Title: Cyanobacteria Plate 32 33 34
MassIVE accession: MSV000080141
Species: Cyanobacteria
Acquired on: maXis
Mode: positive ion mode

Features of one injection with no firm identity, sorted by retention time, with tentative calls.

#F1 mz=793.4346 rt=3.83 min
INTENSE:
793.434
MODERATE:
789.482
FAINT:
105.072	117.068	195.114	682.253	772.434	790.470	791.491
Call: Best ion formula, uncertain: C40H66NaO14+. This ion alone may not settle the call.

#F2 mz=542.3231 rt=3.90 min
INTENSE:
184.073 [C5H15NO4P+]
MODERATE:
542.322 [precursor]
FAINT:
125.000 [C2H6O4P+]	155.052	163.013	185.078	413.343	524.309	539.321
Call: Ion formula C28H49NO7P+; adduct and structure open. Class: Glycerophospholipids. Confidence 1.00.

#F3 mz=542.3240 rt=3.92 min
INTENSE:
184.074 [C5H15NO4P+]
MODERATE:
542.324 [precursor]
FAINT:
105.067	125.001 [C2H6O4P+]	185.078	186.076	199.086	539.339	540.301
Call: Probably LPC 20:5, C28H48NO7P, as [M+H]+. Confidence 0.79.

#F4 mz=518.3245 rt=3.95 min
INTENSE:
184.073 [C5H15NO4P+]
MODERATE:
515.375	518.324 [precursor]
FAINT:
105.070 [C8H9+]	185.080 [C9H13O4+]	418.302	438.203	501.319	515.245	516.300	516.383
Call: Probably LPC 18:3, C26H48NO7P, as [M+H]+. Confidence 0.74.

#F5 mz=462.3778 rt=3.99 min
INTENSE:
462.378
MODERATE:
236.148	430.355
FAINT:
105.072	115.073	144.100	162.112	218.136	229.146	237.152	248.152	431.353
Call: Tentative formulas, best first: C25H52NO6+ (score 0.22, explains 55%).

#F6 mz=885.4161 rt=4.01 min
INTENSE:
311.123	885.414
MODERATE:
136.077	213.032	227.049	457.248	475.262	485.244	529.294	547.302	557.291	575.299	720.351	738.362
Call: By mass alone: 136.077 C8H10NO+. Possible markers: 136.077 (tyrosine immonium).

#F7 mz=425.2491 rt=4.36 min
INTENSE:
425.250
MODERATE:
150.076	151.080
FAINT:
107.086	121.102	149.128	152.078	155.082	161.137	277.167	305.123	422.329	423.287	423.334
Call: By mass alone: 149.128 C6H17N2O2+, 121.102 C9H13+, 107.086 C8H11+.

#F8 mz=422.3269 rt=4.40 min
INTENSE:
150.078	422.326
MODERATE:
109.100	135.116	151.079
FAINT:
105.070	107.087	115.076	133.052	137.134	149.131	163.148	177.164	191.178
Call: By mass alone: 163.148 C12H19+, 115.076 C6H11O2+, 105.070 C8H9+. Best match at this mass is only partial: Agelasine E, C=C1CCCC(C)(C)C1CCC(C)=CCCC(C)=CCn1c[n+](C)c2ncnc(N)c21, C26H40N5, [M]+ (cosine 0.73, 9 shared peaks).
